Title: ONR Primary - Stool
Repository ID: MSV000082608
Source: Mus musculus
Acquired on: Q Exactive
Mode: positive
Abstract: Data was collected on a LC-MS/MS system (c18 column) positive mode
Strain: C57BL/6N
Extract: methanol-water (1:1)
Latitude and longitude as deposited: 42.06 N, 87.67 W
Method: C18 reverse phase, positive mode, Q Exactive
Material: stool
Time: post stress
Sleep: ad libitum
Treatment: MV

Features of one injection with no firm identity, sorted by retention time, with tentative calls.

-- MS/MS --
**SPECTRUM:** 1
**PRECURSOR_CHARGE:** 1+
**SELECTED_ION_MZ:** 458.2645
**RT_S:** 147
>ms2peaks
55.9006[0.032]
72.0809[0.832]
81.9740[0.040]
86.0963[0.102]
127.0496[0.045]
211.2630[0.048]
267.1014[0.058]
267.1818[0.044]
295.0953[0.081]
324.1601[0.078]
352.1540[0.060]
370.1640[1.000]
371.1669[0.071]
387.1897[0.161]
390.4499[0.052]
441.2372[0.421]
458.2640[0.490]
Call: C25H36N3O5+; most likely C25H35N3O5 as [M+H]+. No structure assigned. Likely class: Phenols. A better scan would help confirm this.
Possible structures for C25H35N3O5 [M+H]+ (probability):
  NCCCCN(CCCNC(=O)CCc1ccc(O)cc1)C(=O)CCc1ccc(O)c(O)c1 (in silico), p=0.08
  NCCCCN(CCCNC(=O)CCc1ccc(O)c(O)c1)C(=O)CCc1ccc(O)cc1 (in silico), p=0.05
  something else, p=0.87
Annotated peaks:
  72.0809: C4H10N+
  86.0963: C5H12N+
  127.0496: C5H7N2O2+
  267.1014: C17H15O3+ (C8H21N3O2 lost)
  324.1601: C20H22NO3+ (C5H14N2O2 lost)
  370.1640: C21H24NO5+ (C4H12N2 lost)
  387.1897: C21H27N2O5+ (C4H9N lost)
  441.2372: C25H33N2O5+ (NH3 lost)
  458.2640: C25H36N3O5+ precursor

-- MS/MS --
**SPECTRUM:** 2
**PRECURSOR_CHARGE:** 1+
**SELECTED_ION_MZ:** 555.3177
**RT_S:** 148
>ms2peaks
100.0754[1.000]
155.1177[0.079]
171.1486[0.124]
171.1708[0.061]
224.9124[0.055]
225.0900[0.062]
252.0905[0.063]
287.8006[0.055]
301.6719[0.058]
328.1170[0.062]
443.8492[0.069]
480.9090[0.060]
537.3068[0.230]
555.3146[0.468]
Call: Ion formula probably C30H43N4O6+. A better scan would help confirm this.
Annotated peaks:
  100.0754: C5H10NO+
  155.1177: C8H15N2O+
  171.1486: C9H19N2O+
  225.0900: C15H13O2+
  328.1170: C18H18NO5+
  537.3068: C30H41N4O5+ (H2O lost)
  555.3146: C30H43N4O6+ precursor

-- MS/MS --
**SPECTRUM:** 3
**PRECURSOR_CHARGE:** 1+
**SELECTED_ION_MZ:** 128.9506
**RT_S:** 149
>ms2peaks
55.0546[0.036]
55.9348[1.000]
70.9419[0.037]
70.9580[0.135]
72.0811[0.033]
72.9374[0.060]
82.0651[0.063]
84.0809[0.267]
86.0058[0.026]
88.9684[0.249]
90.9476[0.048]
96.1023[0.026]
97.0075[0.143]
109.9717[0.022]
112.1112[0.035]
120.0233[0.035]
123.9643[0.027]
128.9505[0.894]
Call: Likely inorganic or metal-containing ion.

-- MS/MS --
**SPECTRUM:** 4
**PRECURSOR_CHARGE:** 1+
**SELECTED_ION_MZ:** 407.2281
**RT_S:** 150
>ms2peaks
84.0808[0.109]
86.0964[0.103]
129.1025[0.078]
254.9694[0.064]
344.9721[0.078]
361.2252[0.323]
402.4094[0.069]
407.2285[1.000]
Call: By mass alone: 129.1025 C6H13N2O+, 86.0964 C5H12N+, 84.0808 C5H10N+. Commonly read as 86.0964 (leucine or isoleucine immonium), 84.0808 (lysine or pipecolate immonium), though other structures fit. No formula scored well. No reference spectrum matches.

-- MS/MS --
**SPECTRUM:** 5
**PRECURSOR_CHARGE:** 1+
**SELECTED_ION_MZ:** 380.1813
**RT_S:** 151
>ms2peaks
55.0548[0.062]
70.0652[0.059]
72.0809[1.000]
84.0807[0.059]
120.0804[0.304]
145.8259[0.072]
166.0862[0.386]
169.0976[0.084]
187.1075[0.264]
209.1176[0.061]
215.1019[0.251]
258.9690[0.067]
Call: Tentatively Val-Asp-Phe, CC(C)C(N)C(=O)NC(CC(=O)O)C(=O)NC(Cc1ccccc1)C(=O)O or a related isomer (C18H25N3O6, [M+H]+). Likely class: Polypeptides.
Possible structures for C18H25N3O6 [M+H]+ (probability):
  Val-Asp-Phe, CC(C)C(N)C(=O)NC(CC(=O)O)C(=O)NC(Cc1ccccc1)C(=O)O, p=0.55
  something else, p=0.45
Annotated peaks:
  55.0548: C4H7+
  70.0652: C4H8N+
  72.0809: C4H10N+
  84.0807: C5H10N+
  120.0804: C8H10N+
  166.0862: C9H12NO2+
  169.0976: C8H13N2O2+
  187.1075: C8H15N2O3+ (C10H11NO3 lost)
  209.1176: C12H17O3+ (C6H9N3O3 lost)
  215.1019: C9H15N2O4+ (C9H11NO2 lost)

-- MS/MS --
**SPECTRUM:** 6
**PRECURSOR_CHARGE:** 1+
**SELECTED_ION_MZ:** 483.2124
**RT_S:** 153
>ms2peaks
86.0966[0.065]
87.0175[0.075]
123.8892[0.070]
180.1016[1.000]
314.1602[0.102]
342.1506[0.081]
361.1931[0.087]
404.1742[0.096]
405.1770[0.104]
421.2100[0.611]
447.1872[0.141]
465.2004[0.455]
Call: C26H31N2O7+; most likely C26H30N2O7 as [M+H]+. No structure assigned.
Annotated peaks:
  86.0966: C5H12N+
  180.1016: C10H14NO2+
  314.1602: C15H24NO6+ (C11H7NO lost)
  405.1770: C21H27NO7+•
  421.2100: C25H29N2O4+ (CH2O3 lost)
  465.2004: C26H29N2O6+ (H2O lost)

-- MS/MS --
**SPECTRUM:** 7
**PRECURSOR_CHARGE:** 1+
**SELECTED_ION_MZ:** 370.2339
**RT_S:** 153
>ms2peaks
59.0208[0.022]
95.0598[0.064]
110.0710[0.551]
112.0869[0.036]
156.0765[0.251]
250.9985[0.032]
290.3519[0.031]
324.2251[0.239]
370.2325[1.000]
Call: Ion formula probably C18H32N3O5+.
Annotated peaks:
  95.0598: C5H7N2+
  110.0710: C5H8N3+
  112.0869: C5H10N3+
  156.0765: C6H10N3O2+
  370.2325: C18H32N3O5+ precursor

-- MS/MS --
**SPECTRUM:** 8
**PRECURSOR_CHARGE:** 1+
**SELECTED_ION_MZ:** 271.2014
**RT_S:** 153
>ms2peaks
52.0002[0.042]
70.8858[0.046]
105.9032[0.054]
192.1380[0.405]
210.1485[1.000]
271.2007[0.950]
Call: Ion formula probably C14H27N2O3+.
Annotated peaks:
  192.1380: C12H18NO+ (C2H9NO2 lost)
  210.1485: C12H20NO2+ (C2H7NO lost)
  271.2007: C14H27N2O3+ precursor

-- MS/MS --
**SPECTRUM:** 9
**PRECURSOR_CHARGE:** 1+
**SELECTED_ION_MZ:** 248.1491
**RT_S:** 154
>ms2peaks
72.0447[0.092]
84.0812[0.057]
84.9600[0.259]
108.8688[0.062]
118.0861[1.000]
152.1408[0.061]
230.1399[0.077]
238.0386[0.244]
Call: Ion formula probably C11H22NO5+.
Annotated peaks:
  72.0447: C3H6NO+ (C8H16O4 lost)
  84.0812: C5H10N+ (C6H12O5 lost)
  118.0861: C5H12NO2+ (C6H10O3 lost)

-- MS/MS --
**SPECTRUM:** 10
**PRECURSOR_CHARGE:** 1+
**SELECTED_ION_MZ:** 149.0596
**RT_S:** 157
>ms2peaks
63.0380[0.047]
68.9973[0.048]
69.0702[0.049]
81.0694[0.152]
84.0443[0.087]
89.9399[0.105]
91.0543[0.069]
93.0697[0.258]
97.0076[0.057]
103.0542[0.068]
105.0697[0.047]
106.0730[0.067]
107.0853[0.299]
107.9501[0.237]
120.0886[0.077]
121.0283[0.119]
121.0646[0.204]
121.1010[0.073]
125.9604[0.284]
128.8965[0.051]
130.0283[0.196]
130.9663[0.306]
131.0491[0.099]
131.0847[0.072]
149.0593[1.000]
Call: Ion formula probably C9H9O2+. Possibly formed in the source.

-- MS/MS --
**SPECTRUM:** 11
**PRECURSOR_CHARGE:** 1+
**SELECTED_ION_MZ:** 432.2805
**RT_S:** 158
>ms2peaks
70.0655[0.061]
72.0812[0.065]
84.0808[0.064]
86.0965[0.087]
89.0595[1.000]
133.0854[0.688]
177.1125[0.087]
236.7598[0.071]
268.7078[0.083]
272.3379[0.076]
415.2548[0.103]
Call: [M+NH4]+ of C18H38O10, probably Nonaethylene glycol, OCCOCCOCCOCCOCCOCCOCCOCCOCCO. Likely class: Organooxygen compounds.
Possible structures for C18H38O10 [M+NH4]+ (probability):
  Nonaethylene glycol, OCCOCCOCCOCCOCCOCCOCCOCCOCCO, p=0.85
  something else, p=0.15
Annotated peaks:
  89.0595: C4H9O2+
  133.0854: C6H13O3+
  177.1125: C8H17O4+
  415.2548: C18H39O10+ (NH3 lost)

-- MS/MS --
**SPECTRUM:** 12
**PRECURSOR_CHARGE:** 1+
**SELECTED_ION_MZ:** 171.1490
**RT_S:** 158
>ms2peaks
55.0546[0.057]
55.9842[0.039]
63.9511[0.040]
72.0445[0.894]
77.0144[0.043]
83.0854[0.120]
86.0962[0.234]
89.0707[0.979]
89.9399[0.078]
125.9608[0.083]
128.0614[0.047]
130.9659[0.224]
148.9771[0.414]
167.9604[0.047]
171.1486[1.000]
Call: Tentatively 3-Cyclohexyl-1,1-dimethylurea, CN(C)C(=O)NC1CCCCC1 (C9H18N2O, [M+H]+).
Possible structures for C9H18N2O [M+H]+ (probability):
  3-Cyclohexyl-1,1-dimethylurea, CN(C)C(=O)NC1CCCCC1, p=0.57
  something else, p=0.43
Annotated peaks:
  55.0546: C4H7+ (C5H12N2O lost)
  72.0445: C3H6NO+ (C6H13N lost)
  83.0854: C6H11+ (C3H8N2O lost)
  86.0962: C5H12N+ (C4H7NO lost)
  89.0707: C3H9N2O+ (C6H10 lost)
  171.1486: C9H19N2O+ precursor

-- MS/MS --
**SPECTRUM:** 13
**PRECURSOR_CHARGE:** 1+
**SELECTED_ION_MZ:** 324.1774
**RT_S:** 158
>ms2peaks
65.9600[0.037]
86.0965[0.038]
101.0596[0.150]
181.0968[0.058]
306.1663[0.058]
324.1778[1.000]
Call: Ion formula probably C15H27NNaO5+.
Annotated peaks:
  86.0965: C5H12N+
  101.0596: C5H9O2+
  306.1663: C15H25NNaO4+ (H2O lost)
  324.1778: C15H27NNaO5+ precursor

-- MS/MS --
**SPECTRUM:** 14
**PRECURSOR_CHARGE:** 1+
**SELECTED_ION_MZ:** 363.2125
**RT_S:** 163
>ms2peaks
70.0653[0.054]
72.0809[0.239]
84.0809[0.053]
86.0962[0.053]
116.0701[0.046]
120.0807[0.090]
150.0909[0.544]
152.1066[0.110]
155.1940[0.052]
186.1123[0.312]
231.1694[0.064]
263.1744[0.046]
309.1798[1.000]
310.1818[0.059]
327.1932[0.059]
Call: C16H31N2O7+; most likely C16H30N2O7 as [M+H]+. No structure assigned. A better scan would help confirm this.
Annotated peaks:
  70.0653: C4H8N+
  72.0809: C4H10N+
  84.0809: C5H10N+
  86.0962: C5H12N+
  116.0701: C5H10NO2+
  120.0807: C8H10N+
  150.0909: C9H12NO+
  152.1066: C9H14NO+
  186.1123: C9H16NO3+ (C7H15NO4 lost)
  231.1694: C11H23N2O3+ (C5H8O4 lost)
  263.1744: C15H23N2O2+ (CH8O5 lost)
  309.1798: C16H25N2O4+ (3 H2O lost)

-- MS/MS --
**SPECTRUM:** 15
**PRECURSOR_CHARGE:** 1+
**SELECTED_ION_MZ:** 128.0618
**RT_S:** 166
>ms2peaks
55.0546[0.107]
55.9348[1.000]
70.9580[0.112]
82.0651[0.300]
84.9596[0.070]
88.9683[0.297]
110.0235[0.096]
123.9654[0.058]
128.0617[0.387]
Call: Likely inorganic or metal-containing ion. A better scan would help confirm this.

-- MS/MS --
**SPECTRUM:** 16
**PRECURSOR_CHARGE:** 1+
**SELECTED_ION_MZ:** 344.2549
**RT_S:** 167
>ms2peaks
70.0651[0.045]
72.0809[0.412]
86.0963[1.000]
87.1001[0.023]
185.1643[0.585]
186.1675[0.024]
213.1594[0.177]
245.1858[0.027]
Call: Tentatively Val-Leu-Ile, CCC(C)C(NC(=O)C(CC(C)C)NC(=O)C(N)C(C)C)C(=O)O or a related isomer (C17H33N3O4, [M+H]+). Likely class: Polypeptides.
Possible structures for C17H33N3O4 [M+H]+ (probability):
  Val-Ile-Ile, CCC(C)C(NC(=O)C(NC(=O)C(N)C(C)C)C(C)CC)C(=O)O, p=0.06
  Val-Ile-Leu, CCC(C)C(NC(=O)C(N)C(C)C)C(=O)NC(CC(C)C)C(=O)O, p=0.04
  Val-Leu-Ile, CCC(C)C(NC(=O)C(CC(C)C)NC(=O)C(N)C(C)C)C(=O)O, p=0.03
  something else, p=0.87
Annotated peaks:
  70.0651: C4H8N+
  72.0809: C4H10N+
  86.0963: C5H12N+
  185.1643: C10H21N2O+ (C7H13NO3 lost)
  213.1594: C11H21N2O2+ (C6H13NO2 lost)

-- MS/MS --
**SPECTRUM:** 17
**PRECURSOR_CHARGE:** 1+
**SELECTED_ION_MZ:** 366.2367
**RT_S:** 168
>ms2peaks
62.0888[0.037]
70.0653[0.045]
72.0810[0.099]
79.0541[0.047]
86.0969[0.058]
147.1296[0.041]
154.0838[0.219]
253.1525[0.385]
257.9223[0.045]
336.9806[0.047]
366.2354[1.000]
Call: Ion formula probably C17H33N3NaO4+.
Possible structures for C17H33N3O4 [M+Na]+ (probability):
  Ile-Val-Ile, CCC(C)C(N)C(=O)NC(C(=O)NC(C(=O)O)C(C)CC)C(C)C, p=0.08
  CCC(C)C(N)C(=O)N(C(=O)C(N)C(C)C)C(C(=O)O)C(C)CC, p=0.04
  something else, p=0.88
Annotated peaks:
  70.0653: C4H8N+
  72.0810: C4H10N+
  79.0541: C6H7+
  86.0969: C5H12N+
  154.0838: C6H13NNaO2+
  253.1525: C11H22N2NaO3+ (C6H11NO lost)
  366.2354: C17H33N3NaO4+ precursor

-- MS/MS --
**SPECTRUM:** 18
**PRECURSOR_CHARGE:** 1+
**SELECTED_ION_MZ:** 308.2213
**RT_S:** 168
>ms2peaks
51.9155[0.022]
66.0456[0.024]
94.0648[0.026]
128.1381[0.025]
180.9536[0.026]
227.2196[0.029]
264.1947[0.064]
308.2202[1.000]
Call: Ion formula probably C18H30NO3+.
Annotated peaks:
  94.0648: C6H8N+
  264.1947: C16H26NO2+ (C2H4O lost)
  308.2202: C18H30NO3+ precursor

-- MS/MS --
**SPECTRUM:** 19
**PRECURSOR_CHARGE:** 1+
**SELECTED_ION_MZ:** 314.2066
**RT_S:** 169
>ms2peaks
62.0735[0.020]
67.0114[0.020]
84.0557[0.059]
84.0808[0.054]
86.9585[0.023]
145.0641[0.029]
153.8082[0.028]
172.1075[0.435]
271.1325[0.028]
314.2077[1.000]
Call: C15H28N3O4+; most likely C15H27N3O4 as [M+H]+. No structure assigned.
Possible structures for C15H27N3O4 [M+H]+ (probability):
  CC(C)=CCCC(C(=O)O)C1CN(CC(O)CCO)C(=N)N1, p=0.45
  CC(C)CC1CC(C(=O)O)C2CN(CC(O)CCO)C(=N)N12 (in silico), p=0.03
  something else, p=0.52
Annotated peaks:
  84.0557: C3H6N3+
  84.0808: C5H10N+
  145.0641: C10H9O+ (C5H19N3O3 lost)
  172.1075: C7H14N3O2+ (C8H14O2 lost)
  314.2077: C15H28N3O4+ precursor
